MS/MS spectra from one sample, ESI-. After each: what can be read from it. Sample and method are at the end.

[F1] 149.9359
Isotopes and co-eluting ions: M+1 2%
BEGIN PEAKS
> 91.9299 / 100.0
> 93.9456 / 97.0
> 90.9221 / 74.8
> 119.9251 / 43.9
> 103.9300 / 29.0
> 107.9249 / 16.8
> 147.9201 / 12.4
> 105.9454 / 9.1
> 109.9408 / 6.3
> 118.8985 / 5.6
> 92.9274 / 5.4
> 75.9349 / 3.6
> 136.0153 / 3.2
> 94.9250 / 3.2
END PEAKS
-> Reads as inorganic or metal-containing ion. Observed at 825 s. Energy setting: 21.5.

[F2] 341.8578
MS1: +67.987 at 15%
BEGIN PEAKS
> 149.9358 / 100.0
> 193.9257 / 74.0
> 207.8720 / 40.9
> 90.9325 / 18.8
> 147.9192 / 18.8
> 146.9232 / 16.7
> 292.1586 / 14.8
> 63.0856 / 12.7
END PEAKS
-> Reads as inorganic or metal-containing ion. Observed at 822 s. Energy setting: 21.5.

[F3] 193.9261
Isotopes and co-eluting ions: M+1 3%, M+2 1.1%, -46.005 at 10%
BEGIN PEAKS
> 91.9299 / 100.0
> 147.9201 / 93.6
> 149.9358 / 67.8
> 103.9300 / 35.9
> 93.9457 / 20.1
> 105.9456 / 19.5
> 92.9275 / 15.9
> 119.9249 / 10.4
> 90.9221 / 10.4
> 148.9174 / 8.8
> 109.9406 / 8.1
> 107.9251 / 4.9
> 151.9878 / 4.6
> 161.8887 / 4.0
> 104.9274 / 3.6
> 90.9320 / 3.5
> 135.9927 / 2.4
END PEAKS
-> Reads as inorganic or metal-containing ion. Observed at 825 s. Energy setting: 21.5.

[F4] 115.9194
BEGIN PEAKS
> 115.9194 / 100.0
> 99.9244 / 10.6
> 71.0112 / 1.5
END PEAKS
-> Reads as inorganic or metal-containing ion. Observed at 825 s. Energy setting: 21.5.

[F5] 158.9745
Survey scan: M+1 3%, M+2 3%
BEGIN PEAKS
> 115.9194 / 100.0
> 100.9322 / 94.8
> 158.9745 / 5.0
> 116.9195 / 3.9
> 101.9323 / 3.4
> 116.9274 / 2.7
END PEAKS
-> Reads as inorganic or metal-containing ion. Observed at 825 s. Energy setting: 21.5.

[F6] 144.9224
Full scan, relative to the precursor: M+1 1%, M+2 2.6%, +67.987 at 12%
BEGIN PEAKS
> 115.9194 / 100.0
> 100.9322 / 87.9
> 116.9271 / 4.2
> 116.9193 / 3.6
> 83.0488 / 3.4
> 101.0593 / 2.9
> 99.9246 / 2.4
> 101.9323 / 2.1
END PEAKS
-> Reads as inorganic or metal-containing ion. Observed at 825 s. Energy setting: 21.5.

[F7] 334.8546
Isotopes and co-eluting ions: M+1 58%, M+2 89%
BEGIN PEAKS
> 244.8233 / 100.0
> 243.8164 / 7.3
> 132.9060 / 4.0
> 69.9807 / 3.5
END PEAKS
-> Reads as inorganic or metal-containing ion. Observed at 822 s. Energy setting: 21.5.

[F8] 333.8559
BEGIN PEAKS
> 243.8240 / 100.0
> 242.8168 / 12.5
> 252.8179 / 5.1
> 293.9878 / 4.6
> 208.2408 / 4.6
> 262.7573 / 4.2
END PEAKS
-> Reads as inorganic or metal-containing ion. Observed at 822 s. Energy setting: 21.5.

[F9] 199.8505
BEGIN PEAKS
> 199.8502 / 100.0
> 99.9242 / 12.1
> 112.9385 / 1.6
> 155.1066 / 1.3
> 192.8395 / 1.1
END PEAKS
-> Reads as inorganic or metal-containing ion. Observed at 823 s. Energy setting: 21.5.

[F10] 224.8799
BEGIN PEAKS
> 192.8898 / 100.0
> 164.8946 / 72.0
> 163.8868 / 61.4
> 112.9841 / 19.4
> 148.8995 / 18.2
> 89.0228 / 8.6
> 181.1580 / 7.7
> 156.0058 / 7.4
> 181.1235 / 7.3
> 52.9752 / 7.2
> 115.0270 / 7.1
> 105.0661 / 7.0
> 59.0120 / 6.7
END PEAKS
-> Reads as inorganic or metal-containing ion. Observed at 824 s. Energy setting: 21.5.

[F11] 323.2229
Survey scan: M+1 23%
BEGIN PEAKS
> 305.2123 / 100.0 = C19H29O3- loss of H2O
> 323.2222 / 53.7 = C19H31O4- (precursor)
> 174.9554 / 5.0
> 249.0687 / 3.5
> 62.9766 / 3.4
> 71.9166 / 3.1
END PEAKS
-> Ion C19H31O4-, likely [M-H]- of C19H32O4; structure open. Observed at 822 s. Energy setting: 21.5.

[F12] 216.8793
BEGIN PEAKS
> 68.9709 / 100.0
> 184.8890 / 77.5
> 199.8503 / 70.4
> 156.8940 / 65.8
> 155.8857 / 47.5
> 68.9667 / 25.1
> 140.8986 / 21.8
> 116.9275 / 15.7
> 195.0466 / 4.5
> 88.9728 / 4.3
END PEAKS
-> Reads as inorganic or metal-containing ion. The spectrum may be mixed. Observed at 824 s. Energy setting: 21.5.

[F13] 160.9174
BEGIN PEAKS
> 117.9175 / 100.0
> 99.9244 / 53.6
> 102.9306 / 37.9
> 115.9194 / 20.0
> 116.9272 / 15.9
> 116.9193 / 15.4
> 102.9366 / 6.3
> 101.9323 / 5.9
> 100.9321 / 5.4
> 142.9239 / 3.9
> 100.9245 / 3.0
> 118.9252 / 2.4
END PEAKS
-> Reads as inorganic or metal-containing ion. The spectrum may be mixed. Observed at 824 s. Energy setting: 21.5.

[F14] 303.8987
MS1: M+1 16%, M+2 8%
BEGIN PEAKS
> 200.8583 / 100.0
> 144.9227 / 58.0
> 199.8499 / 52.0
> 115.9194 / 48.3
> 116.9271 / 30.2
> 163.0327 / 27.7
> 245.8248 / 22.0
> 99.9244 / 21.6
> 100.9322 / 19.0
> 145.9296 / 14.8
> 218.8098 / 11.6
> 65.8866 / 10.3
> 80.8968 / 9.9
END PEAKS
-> Reads as inorganic or metal-containing ion. Observed at 823 s. Energy setting: 21.5.

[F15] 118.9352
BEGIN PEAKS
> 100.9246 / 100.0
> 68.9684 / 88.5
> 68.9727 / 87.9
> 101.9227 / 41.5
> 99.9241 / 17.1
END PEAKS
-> Reads as inorganic or metal-containing ion. The spectrum may be mixed. Observed at 822 s. Energy setting: 21.5.

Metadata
Organism or sample type: Solanum lycopersicum
Mass spectrometer: Thermo Q Exactive Plus Orbitrap
Material: roots
Strain: Moneymaker
Treatment: control (no waterlogging)
Extract: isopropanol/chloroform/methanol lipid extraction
Method: C30 reversed phase, negative mode
Sample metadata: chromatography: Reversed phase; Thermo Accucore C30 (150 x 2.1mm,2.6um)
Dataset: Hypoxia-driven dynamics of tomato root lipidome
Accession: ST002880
